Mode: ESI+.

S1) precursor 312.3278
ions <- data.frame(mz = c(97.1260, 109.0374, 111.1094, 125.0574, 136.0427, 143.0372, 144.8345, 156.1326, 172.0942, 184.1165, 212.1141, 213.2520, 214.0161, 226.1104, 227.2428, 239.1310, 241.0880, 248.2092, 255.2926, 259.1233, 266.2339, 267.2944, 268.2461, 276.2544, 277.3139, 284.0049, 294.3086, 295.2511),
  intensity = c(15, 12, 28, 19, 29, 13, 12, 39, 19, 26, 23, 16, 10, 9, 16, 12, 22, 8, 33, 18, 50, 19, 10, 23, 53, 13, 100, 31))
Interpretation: Tentative composition C20H42NO+. A better scan would help confirm this. Some main peaks are unassigned, so the spectrum may be mixed. RT = 706 s

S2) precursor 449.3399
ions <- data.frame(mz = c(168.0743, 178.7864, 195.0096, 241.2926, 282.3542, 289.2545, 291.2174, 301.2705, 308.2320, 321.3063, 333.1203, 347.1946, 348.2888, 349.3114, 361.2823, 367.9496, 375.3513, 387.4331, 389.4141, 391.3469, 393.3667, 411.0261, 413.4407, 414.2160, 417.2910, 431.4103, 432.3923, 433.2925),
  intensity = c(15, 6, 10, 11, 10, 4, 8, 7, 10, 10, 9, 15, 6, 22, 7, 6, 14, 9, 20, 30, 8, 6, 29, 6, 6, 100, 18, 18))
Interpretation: Tentative composition C26H45N2O4+. A better scan would help confirm this. Some main peaks are unassigned, so the spectrum may be mixed. RT = 711 s

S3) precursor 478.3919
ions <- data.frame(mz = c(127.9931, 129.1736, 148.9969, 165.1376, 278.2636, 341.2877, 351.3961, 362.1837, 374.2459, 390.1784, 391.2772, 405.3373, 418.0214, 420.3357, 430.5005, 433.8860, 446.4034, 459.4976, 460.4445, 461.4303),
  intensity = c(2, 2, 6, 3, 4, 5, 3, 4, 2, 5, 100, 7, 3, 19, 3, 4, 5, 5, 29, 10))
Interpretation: Tentative composition C29H52NO4+. A better scan would help confirm this. Some main peaks are unassigned, so the spectrum may be mixed. RT = 714 s

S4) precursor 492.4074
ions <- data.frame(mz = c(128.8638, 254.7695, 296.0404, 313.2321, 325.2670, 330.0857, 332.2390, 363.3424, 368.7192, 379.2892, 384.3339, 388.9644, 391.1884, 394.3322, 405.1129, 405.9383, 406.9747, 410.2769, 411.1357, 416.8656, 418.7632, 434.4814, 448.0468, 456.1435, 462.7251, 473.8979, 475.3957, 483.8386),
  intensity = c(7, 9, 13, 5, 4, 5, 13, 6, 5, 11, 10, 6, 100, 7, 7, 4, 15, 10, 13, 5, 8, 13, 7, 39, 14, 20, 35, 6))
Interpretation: Tentative composition C30H54NO4+. A better scan would help confirm this. Some main peaks are unassigned, so the spectrum may be mixed. RT = 716 s

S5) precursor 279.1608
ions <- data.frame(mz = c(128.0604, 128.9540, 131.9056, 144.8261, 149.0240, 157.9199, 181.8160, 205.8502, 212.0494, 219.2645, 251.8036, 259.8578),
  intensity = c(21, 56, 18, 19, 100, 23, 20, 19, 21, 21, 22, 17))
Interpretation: Ion formula C16H23O4+; adduct and structure open. RT = 716 s

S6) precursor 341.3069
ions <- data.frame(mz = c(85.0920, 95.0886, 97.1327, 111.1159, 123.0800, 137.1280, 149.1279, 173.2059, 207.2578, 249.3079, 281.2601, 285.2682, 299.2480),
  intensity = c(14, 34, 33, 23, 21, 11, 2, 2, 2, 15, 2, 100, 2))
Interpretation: Ion formula C21H41O3+; adduct and structure open. A better scan would help confirm this. Some main peaks are unassigned, so the spectrum may be mixed. RT = 720 s

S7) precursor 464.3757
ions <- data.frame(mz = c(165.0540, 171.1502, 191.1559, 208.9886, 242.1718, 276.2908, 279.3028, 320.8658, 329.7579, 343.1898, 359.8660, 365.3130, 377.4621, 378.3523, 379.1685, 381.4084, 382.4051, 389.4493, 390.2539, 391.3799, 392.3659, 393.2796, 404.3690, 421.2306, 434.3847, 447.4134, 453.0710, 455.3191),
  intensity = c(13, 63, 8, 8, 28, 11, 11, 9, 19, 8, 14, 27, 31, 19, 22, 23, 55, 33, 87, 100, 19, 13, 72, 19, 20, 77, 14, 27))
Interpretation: Ion formula C28H50NO4+; adduct and structure open. A better scan would help confirm this. Some main peaks are unassigned, so the spectrum may be mixed. RT = 720 s

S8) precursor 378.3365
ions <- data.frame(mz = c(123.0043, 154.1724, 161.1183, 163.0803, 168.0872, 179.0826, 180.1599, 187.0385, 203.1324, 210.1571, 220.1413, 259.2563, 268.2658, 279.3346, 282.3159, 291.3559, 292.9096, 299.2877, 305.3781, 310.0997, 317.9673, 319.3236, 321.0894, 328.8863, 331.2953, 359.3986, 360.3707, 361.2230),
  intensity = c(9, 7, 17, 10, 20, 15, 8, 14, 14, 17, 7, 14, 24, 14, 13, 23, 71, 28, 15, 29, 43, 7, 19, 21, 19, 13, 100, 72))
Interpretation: Ion formula C22H45NNaO2+; adduct and structure open. Another ion of the same compound would help confirm this. Some main peaks are unassigned, so the spectrum may be mixed. RT = 721 s

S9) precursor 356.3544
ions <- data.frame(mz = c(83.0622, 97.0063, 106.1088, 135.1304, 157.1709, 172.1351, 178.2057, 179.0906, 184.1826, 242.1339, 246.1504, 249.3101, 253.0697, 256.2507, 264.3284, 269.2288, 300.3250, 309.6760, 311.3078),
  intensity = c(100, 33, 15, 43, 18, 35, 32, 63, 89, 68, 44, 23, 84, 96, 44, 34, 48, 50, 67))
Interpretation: Tentative composition C22H46NO2+. RT = 727 s

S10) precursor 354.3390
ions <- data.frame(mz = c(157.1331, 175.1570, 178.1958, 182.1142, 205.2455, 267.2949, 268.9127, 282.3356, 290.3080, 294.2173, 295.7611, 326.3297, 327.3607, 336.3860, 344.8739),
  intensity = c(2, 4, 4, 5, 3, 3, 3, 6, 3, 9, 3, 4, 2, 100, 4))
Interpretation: Tentative composition C22H44NO2+. A better scan would help confirm this. Some main peaks are unassigned, so the spectrum may be mixed. RT = 733 s

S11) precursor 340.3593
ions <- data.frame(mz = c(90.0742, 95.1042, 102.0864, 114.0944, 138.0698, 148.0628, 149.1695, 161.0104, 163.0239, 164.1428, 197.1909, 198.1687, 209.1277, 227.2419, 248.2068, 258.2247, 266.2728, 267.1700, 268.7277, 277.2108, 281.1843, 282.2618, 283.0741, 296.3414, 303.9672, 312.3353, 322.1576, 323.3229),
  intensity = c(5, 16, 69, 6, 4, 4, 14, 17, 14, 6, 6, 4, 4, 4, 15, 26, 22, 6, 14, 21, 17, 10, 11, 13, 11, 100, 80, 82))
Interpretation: Tentative composition C22H46NO+. A better scan would help confirm this. Some main peaks are unassigned, so the spectrum may be mixed. RT = 733 s

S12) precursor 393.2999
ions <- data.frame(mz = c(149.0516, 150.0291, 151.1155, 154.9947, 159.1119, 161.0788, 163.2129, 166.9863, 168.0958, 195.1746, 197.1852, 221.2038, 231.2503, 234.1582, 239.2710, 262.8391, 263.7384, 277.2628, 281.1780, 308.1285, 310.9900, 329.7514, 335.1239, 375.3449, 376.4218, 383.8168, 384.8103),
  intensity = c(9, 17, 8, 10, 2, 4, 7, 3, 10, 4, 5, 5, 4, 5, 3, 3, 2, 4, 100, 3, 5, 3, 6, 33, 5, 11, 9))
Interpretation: Tentative composition C22H42NaO4+. Another ion of the same compound would help confirm this. Some main peaks are unassigned, so the spectrum may be mixed. RT = 734 s

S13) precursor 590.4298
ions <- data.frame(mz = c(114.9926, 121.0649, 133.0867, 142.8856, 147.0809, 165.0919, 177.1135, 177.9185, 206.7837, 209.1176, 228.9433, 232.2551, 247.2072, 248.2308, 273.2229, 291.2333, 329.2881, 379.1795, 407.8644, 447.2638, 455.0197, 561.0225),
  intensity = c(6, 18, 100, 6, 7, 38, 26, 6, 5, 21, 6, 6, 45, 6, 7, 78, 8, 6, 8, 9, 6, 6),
  label = c(NA, "C8H9O+", NA, NA, "C10H11O+", "C10H13O2+", NA, NA, NA, "C12H17O3+", NA, NA, "C17H27O+", NA, "C19H29O+", "C19H31O2+", NA, NA, NA, NA, NA, NA))
Interpretation: [M+NH4]+ of C31H56O9; a weak lead is CCCCCCCCCc1ccc(OCCOCCOCCOCCOCCOCCOCCOCCO)cc1 or something close to it. Confidence 0.52. RT = 735 s.
Chance of each structure for C31H56O9 [M+NH4]+: 0.33 CCCCCCCCCc1ccc(OCCOCCOCCOCCOCCOCCOCCOCCO)cc1 | 0.04 CCC(C)CCC(CC)c1ccc(OCCOCCOCCOCCOCCOCCOCCOCCO)cc1 | 0.04 CCCCCCC(C)(C)c1ccc(OCCOCCOCCOCCOCCOCCOCCOCCO)cc1 | 0.03 CCCCC(CCCC)c1ccc(OCCOCCOCCOCCOCCOCCOCCOCCO)cc1 | 0.56 none of these

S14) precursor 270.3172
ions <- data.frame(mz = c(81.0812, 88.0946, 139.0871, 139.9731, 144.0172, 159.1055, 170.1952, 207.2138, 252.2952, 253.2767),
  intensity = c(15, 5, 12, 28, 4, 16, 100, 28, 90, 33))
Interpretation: Ion formula C18H40N+; adduct and structure open. A better scan would help confirm this. Some main peaks are unassigned, so the spectrum may be mixed. RT = 736 s

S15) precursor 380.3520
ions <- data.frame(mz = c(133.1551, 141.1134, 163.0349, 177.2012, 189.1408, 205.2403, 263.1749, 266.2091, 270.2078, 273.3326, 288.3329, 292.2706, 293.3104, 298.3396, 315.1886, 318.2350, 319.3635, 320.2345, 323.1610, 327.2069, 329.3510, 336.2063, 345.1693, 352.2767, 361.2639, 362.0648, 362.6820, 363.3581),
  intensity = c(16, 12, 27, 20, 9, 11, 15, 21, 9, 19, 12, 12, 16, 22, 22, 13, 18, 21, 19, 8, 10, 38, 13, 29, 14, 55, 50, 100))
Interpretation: Tentative composition C22H47NNaO2+. Another ion of the same compound would help confirm this. Some main peaks are unassigned, so the spectrum may be mixed. RT = 737 s

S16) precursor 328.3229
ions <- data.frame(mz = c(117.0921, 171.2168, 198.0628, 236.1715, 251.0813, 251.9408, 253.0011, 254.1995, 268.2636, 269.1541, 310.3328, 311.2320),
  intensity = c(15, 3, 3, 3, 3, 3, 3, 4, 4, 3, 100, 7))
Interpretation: Ion formula C20H42NO2+; adduct and structure open. Some main peaks are unassigned, so the spectrum may be mixed. RT = 738 s

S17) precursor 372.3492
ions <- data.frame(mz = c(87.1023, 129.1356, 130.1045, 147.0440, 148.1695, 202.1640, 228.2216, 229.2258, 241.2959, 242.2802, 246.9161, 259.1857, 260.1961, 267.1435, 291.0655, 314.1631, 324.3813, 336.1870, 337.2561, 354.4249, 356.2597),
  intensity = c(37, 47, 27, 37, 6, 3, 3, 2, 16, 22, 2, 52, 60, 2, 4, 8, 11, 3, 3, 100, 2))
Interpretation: Tentative composition C22H46NO3+. Some main peaks are unassigned, so the spectrum may be mixed. RT = 739 s

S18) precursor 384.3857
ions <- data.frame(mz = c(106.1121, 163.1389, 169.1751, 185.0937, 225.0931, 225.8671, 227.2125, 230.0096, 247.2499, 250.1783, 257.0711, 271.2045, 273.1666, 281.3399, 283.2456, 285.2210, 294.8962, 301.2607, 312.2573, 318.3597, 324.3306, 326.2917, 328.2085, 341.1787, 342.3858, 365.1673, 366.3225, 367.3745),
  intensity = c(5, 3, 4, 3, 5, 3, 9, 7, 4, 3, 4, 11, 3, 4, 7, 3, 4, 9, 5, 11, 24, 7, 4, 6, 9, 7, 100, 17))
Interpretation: Tentative composition C24H50NO2+. Some main peaks are unassigned, so the spectrum may be mixed. RT = 740 s

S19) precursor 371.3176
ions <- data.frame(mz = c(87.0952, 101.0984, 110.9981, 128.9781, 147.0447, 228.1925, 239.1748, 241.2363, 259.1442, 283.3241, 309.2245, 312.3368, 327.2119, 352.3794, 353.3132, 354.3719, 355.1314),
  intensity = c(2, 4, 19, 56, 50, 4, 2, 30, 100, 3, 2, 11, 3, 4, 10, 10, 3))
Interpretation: Ion formula C22H43O4+; adduct and structure open. A better scan would help confirm this. Some main peaks are unassigned, so the spectrum may be mixed. RT = 740 s

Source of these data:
Organism: Homo sapiens
Acquired on: LTQ Orbitrap Velos
Sample: strain: HEK293T; treatment: viral protein S plasmid; time: 48 h; material: cells
Project: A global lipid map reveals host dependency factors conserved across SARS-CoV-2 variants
